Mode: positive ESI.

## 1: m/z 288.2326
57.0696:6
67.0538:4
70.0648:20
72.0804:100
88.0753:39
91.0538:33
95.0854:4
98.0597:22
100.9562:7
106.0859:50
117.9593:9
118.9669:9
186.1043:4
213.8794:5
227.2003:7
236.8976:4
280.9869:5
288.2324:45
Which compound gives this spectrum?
Tentative composition C19H30NO+. Confidence 0.72. Elutes at 12.4 min.
Candidates for C19H29NO [M+H]+, with the chance of each: 9-phenyl-1-pyrrolidin-1-ylnonan-1-one, O=C(CCCCCCCCc1ccccc1)N1CCCC1: 27% | other: 73%
Peaks: 57.0696 = C4H9+ | 67.0538 = C5H7+ | 70.0648 = C4H8N+ | 72.0804 = C4H10N+ | 88.0753 = C4H10NO+ | 91.0538 = C7H7+ | 98.0597 = C5H8NO+ | 288.2324 = precursor

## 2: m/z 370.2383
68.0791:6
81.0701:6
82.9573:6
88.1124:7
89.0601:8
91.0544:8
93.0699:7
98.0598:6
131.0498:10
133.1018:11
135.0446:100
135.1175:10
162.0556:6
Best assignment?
By mass alone: 98.0598 C5H8NO+, 93.0699 C7H9+, 91.0544 C7H7+, 89.0601 C4H9O2+, 88.1124 C5H14N+, 81.0701 C6H9+. Elutes at 12.7 min.

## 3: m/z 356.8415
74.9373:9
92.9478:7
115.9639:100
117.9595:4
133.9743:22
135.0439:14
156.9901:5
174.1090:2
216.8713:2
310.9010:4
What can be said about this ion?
Likely inorganic or metal-containing ion. Confidence 0.80. Elutes at 12.8 min.

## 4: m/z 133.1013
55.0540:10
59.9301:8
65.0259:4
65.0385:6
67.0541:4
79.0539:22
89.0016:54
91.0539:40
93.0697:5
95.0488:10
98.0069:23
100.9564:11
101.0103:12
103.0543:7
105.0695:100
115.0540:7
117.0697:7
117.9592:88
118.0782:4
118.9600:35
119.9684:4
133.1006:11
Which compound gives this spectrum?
Composition C10H13+; not identified further. Much of the strong signal is not assigned to this ion. Elutes at 13.1 min.

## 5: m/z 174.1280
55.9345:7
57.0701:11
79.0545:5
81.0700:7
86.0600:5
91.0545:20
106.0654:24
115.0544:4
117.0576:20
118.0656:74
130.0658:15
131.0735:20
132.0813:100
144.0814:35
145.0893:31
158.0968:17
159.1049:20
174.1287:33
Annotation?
Tentative composition C12H16N+. This spectrum alone may not be enough to confirm it. Confidence 0.55. Elutes at 13.7 min.
Candidates for C12H15N [M+H]+, with the chance of each: 2,2,4-Trimethyl-1,2-dihydroquinoline, CC1=CC(C)(C)Nc2ccccc21: 47% | other: 53%
Peaks: 57.0701 = C4H9+ | 79.0545 = C6H7+ | 81.0700 = C6H9+ | 91.0545 = C7H7+ | 106.0654 = C7H8N+ | 117.0576 = C8H7N+• | 118.0656 = C8H8N+ | 131.0735 = C9H9N+• | 132.0813 = C9H10N+ | 158.0968 = C11H12N+ | 174.1287 = precursor

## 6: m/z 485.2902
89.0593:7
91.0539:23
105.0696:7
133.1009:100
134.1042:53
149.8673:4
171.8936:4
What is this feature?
Tentatively CCCc1ccc(C2OC(C(O)CO)C3OC(c4ccc(CCC)cc4)OC(CCC)C3O2)cc1 (C29H40O6, [M+H]+). Class: Benzene and substituted derivatives. Confidence 0.63. Elutes at 14.0 min.
Candidates for C29H40O6 [M+H]+, with the chance of each: CCCc1ccc(C2OC(C(O)CO)C3OC(c4ccc(CCC)cc4)OC(CCC)C3O2)cc1: 63% | other: 37%
Peaks: 91.0539 = C7H7+ | 105.0696 = C8H9+ | 133.1009 = C10H13+

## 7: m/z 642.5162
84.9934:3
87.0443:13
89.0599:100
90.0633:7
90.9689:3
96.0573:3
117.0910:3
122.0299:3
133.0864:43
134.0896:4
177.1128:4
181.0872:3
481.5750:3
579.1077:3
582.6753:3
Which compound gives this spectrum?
By mass alone: 89.0599 C4H9O2+, 87.0443 C4H7O2+. Elutes at 14.3 min.

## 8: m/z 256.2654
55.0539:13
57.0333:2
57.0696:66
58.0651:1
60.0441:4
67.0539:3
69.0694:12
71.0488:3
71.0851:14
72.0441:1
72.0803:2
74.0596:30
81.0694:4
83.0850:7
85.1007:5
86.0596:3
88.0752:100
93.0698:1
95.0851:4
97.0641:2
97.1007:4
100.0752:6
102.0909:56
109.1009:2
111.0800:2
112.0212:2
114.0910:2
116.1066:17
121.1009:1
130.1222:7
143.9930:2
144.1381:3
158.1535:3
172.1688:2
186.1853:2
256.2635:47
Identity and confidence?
By mass alone: 55.0539 C4H7+. Elutes at 14.6 min.

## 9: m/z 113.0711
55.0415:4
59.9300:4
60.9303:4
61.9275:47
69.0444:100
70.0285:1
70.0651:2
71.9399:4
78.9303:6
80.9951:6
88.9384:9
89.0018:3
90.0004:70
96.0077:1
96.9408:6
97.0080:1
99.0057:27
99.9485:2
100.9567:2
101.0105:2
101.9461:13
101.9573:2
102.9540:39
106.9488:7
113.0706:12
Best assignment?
Tentative composition C5H9N2O+. This spectrum alone may not be enough to confirm it. Much of the strong signal is not assigned to this ion. Elutes at 14.7 min.

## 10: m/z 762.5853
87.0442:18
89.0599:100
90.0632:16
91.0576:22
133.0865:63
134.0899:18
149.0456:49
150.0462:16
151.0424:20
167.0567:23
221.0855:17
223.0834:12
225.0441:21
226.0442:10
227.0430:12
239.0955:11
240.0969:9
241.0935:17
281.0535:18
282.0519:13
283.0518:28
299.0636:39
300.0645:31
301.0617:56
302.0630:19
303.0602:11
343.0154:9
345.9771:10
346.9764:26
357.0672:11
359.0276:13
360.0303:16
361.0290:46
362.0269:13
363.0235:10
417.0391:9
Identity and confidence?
By mass alone: 149.0456 C6H5N4O+, 89.0599 C4H9O2+, 87.0442 C4H7O2+. Elutes at 14.9 min.

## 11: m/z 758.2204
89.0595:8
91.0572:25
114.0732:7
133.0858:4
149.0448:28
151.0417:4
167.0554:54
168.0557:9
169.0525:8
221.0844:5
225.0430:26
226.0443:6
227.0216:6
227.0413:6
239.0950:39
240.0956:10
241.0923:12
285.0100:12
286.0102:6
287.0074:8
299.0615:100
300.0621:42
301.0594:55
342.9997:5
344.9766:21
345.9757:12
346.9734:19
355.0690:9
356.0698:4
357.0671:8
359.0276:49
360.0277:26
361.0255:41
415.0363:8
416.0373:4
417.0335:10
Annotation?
Likely siloxane background ion. A better scan would help confirm this. Confidence 0.93. Elutes at 15.0 min.

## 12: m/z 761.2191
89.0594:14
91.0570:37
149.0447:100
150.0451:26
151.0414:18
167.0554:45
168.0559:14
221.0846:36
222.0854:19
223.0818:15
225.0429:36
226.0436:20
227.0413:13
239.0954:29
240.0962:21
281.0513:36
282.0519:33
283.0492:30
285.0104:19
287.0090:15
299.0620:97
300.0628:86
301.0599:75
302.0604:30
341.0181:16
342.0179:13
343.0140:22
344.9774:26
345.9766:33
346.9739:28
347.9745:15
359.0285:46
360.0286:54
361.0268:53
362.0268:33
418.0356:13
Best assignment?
By mass alone: 89.0594 C4H9O2+. Elutes at 15.0 min.

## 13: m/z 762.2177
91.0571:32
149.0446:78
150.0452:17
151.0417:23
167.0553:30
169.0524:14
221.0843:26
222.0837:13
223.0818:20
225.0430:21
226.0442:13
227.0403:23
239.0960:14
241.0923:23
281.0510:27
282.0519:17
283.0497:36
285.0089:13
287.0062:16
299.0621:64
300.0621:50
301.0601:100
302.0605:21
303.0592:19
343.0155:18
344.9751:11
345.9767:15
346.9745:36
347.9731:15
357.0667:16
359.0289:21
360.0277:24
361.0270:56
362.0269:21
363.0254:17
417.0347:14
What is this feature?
No annotation. Elutes at 15.0 min.

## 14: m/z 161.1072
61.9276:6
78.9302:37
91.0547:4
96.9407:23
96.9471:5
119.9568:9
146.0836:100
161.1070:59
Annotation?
Ion C10H13N2+, likely [M+H]+ of C10H12N2; structure open. Confidence 0.76. Elutes at 15.1 min.
Peaks: 146.0836 = C9H10N2+• | 161.1070 = precursor

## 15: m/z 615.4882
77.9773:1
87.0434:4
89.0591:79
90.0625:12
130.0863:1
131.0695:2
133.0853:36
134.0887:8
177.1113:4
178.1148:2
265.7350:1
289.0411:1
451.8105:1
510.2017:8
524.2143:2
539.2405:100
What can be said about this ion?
Tentative composition C31H68NO10+. The selected precursor is its M+1 isotope peak. Confidence 0.56. Elutes at 15.2 min.

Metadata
Sample origin: Piper nigrum
Method: Orbitrap ID-X, LC-MS/MS
Data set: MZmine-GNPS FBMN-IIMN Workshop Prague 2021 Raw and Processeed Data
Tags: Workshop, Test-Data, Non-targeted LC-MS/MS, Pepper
